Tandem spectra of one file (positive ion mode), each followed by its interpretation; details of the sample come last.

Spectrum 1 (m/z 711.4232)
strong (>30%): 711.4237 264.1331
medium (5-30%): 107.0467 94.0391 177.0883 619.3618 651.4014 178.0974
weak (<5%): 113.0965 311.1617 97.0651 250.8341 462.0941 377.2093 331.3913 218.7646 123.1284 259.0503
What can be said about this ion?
Losses from the precursor: C2H4O2 to 651.4014. By mass alone: 113.0965 C7H13O+. Tentative formulas, best first: C43H60NaO7+, score 0.25. RT 693 s.

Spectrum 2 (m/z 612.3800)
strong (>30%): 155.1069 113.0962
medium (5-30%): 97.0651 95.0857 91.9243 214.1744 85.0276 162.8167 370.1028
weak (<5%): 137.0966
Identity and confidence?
By mass alone: 155.1069 C9H15O2+, 113.0962 C7H13O+, 97.0651 C6H9O+, 95.0857 C7H11+. Tentative formulas, best first: C38H50N3O4+, score 0.25. RT 697 s.

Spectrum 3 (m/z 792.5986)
strong (>30%): 260.2373 [C18H30N+]
medium (5-30%): 243.2108 [C18H27+] 81.0703 [C6H9+] 95.0855 [C7H11+] 117.0700 [C9H9+] 131.0859 [C10H11+] 82.0653 [C5H8N+] 109.1014 [C8H13+] 105.0698 [C8H9+] 159.1171 [C12H15+] 145.1013 [C11H13+] 774.5866 [C46H80NO8+ (loss of H2O)] 215.1797 [C16H23+] 79.0546 [C6H7+]
weak (<5%): 96.0810 [C6H10N+] 93.0699 [C7H9+] 434.3965 119.0857 [C9H11+] 338.3427 [C22H44NO+] 278.2474 [C18H32NO+] 121.1013
What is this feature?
Tentatively the lipid HexCer 40:5;O3 (C46H81NO9, [M+H]+). RT 745 s.

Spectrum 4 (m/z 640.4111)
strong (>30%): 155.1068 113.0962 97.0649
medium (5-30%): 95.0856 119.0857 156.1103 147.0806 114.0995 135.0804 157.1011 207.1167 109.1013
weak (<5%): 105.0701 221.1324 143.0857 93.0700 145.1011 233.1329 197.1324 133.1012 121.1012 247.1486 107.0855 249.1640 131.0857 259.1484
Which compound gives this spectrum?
By mass alone: 157.1011 C12H13+, 155.1068 C9H15O2+, 135.0804 C9H11O+, 119.0857 C9H11+, 113.0962 C7H13O+, 109.1013 C8H13+, 97.0649 C6H9O+, 95.0856 C7H11+. Tentative formulas, best first: C40H54N3O4+, score 0.20. RT 697 s.

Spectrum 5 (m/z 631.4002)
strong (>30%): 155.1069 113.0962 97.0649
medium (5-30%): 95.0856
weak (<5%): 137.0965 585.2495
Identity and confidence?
Tentative formulas, best first: C40H55O6+, score 0.74. Top candidate: [M+H]+ of C40H54O6. If C40H55O6+: fragments: 155.1069 C9H15O2+, 137.0965 C9H13O+, 113.0962 C7H13O+, 97.0649 C6H9O+, 95.0856 C7H11+. RT 652 s.

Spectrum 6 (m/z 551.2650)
strong (>30%): 551.2656 [C33H35N4O4+ precursor]
medium (5-30%): 533.2552 [C33H33N4O3+ (loss of H2O)] 515.2447 [C33H31N4O2+ (loss of 2 H2O)]
weak (<5%): 477.2687 522.2253 [C31H30N4O4+•] 505.2565 463.2086 500.2201 [C32H28N4O2+•] 523.2686 462.2049 487.2524 460.2251 [C27H30N3O4+ (loss of C6H5N)] 476.2168 448.1877 420.2320 [C30H30NO+] 489.2663 [C32H33N4O+ (loss of CH2O3)] 536.2457 461.2421 461.1872 [C30H25N2O3+ (loss of C3H10N2O)] 105.0697 [C8H9+] 433.2433 107.0851 [C8H11+]
Annotation?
Tentative composition C33H35N4O4+. This scan alone may not settle the call. RT 683 s.

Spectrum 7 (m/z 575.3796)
strong (>30%): 363.3267 [C24H43O2+] 95.0856 [C7H11+] 81.0701 [C6H9+] 345.3151 [C24H41O+] 121.1010 [C9H13+] 109.1014 [C8H13+] 97.1012 [C7H13+] 135.1171 [C10H15+]
medium (5-30%): 137.1323 [C10H17+] 83.0858 [C6H11+] 123.1168 [C9H15+] 161.1329 [C12H17+] 149.1326 [C11H17+] 327.3037 381.3374 [C24H45O3+] 111.1169 [C8H15+] 107.0857 [C8H11+] 93.0699 [C7H9+] 147.1166 [C11H15+] 111.0807 [C7H11O+] 131.0856 [C10H11+] 97.0650 [C6H9O+] 133.1017 [C10H13+] 159.1166 [C12H15+]
Best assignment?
Tentative composition C30H55O10+. RT 601 s.

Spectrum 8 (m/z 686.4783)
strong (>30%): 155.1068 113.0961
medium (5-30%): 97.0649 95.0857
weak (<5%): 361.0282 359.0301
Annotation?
By mass alone: 155.1068 C9H15O2+, 113.0961 C7H13O+, 97.0649 C6H9O+, 95.0857 C7H11+. Tentative formulas, best first: C36H68N3O7S+, score 0.40. RT 713 s.

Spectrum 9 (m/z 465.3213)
strong (>30%): 209.1175 [C12H17O3+] 301.0584
medium (5-30%): 155.1066 [C9H15O2+] 299.0601 223.0642 225.0428 153.0913 [C9H13O2+] 227.0409 167.0564 225.0631 113.0966 [C7H13O+] 91.0578
weak (<5%): 300.0626 226.0434 345.2429 357.0664
What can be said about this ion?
Tentative composition C27H45O6+. RT 653 s.

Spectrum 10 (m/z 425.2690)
strong (>30%): 109.1013 [C8H13+]
medium (5-30%): 159.0808 [C11H11O+] 135.0804 [C9H11O+] 105.0699 [C8H9+] 95.0492 [C6H7O+] 119.0854 [C9H11+] 227.1433 [C16H19O+] 81.0701 [C6H9+] 143.0859 [C11H11+] 179.1069 [C11H15O2+] 157.1012 [C12H13+]
weak (<5%): 145.1014 [C11H13+] 255.1384 107.0854
Identity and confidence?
Tentatively Apo-10a(2)-fucoxanthinal, CC(C=CC=O)=CC=CC=C(C)C=CC=C(C)C(=O)CC12OC1(C)CC(O)CC2(C)C or a related isomer (C27H36O4, [M+H]+). Class: Prenol lipids. RT 603 s.
Ranked candidates for C27H36O4 [M+H]+: Apo-10a(2)-fucoxanthinal, CC(C=CC=O)=CC=CC=C(C)C=CC=C(C)C(=O)CC12OC1(C)CC(O)CC2(C)C, p=0.40; CC(C=CC=O)=CC=CC=C(C)C=CC=C(C)C(=O)CC(=O)C1(C)CC(O)CC1(C)C (in silico), p=0.05; something else, p=0.55

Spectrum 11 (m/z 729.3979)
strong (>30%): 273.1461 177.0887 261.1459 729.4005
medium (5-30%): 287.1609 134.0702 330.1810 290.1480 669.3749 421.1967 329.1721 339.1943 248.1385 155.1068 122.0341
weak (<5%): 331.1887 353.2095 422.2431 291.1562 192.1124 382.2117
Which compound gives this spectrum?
By mass alone: 155.1068 C9H15O2+. Tentative formulas, best first: C42H58NaO9+, score 0.22. RT 612 s.

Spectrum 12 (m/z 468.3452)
strong (>30%): 104.1070 [C5H14NO+]
medium (5-30%): 468.3442 [C23H51NO6P+ precursor] 184.0735 [C5H15NO4P+] 86.0966 [C5H12N+] 125.0000 [C2H6O4P+]
Best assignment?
Probably LPC O-15:0, C23H50NO6P, as [M+H]+. RT 601 s.

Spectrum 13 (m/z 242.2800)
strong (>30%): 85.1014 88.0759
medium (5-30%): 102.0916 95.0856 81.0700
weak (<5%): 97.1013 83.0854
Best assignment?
Unknown. RT 655 s.

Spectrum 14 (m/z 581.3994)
strong (>30%): 167.1069 [C10H15O2+] 233.1538 [C15H21O2+] 121.1013 [C9H13+] 109.1013 [C8H13+]
medium (5-30%): 93.0700 [C7H9+] 299.2010 [C20H27O2+] 149.0963 [C10H13O+] 119.0857 [C9H11+] 145.1013 [C11H13+] 273.1856 [C18H25O2+] 157.1013 [C12H13+] 581.3998 [C40H53O3+ precursor] 107.0856 [C8H11+] 133.1014 [C10H13+] 215.1434 [C15H19O+] 159.0806 [C11H11O+] 81.0701 [C6H9+] 185.1328 [C14H17+] 209.1328 [C16H17+] 105.0699 [C8H9+] 131.0857 [C10H11+] 183.1171 [C14H15+] 171.1168 [C13H15+] 95.0855 [C7H11+] 173.1327 [C13H17+] 251.1796 [C19H23+] 195.1170 [C15H15+] 197.1324 [C15H17+]
Best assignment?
Tentative composition C40H53O3+. RT 674 s.

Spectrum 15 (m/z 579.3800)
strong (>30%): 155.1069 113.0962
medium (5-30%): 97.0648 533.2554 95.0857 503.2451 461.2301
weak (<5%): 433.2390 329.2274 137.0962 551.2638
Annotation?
By mass alone: 155.1069 C9H15O2+, 113.0962 C7H13O+, 97.0648 C6H9O+, 95.0857 C7H11+. Tentative formulas, best first: C35H51N2O5+, score 0.32. RT 698 s.

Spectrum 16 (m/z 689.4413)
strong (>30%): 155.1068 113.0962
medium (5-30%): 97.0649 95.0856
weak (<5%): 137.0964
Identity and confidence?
Tentative formulas, best first: C43H61O7+, score 0.81. Top candidate: [M+H]+ of C43H60O7. If C43H61O7+: main product ions: 155.1068 C9H15O2+, 113.0962 C7H13O+, 97.0649 C6H9O+, 95.0856 C7H11+. RT 693 s.

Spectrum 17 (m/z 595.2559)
strong (>30%): 595.2536 [C34H35N4O6+ precursor]
medium (5-30%): 535.2351 [C32H31N4O4+ (loss of C2H4O2)] 551.2665 [C33H35N4O4+ (loss of CO2)]
weak (<5%): 507.2422 [C33H33NO4+•] 567.2614 [C33H35N4O5+ (loss of CO)] 533.2197 [C32H29N4O4+ (loss of C2H6O2)] 577.3707 91.9253 489.2285 549.2479 [C33H33N4O4+ (loss of CH2O2)] 542.5146 548.7905 84.0185 276.1970 [C17H26NO2+] 184.8864 101.0514
Identity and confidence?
Tentative composition C34H35N4O6+. RT 656 s.
Ranked candidates for C34H34N4O6 [M+H]+: C=Cc1c2[nH]c(c1C)C=C1NC(=C3c4[nH]c(c(C)c4C(=O)C3C(=O)O)C=c3[nH]c(c(C=O)c3CC)=C2)C(CCC(=O)O)C1C, p=0.10; something else, p=0.90

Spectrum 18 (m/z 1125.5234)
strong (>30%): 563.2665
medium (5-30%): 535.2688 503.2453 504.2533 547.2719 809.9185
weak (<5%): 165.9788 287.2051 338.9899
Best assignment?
Tentative composition C68H69N8O8+. This ion alone may not settle the call. Much of the strong signal is not assigned to this ion. RT 722 s.

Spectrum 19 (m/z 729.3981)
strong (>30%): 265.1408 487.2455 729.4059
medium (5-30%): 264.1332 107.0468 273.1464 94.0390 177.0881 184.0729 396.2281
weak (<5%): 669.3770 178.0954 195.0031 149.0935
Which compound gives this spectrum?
Tentative formulas, best first: C42H58NaO9+, score 0.47. RT 635 s.

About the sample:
Source given for the study: environmental samples
Instrument: Q Exactive
Preparation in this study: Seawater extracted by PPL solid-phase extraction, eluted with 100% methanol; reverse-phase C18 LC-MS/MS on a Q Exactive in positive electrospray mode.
Material: seawater dissolved organic matter
Method: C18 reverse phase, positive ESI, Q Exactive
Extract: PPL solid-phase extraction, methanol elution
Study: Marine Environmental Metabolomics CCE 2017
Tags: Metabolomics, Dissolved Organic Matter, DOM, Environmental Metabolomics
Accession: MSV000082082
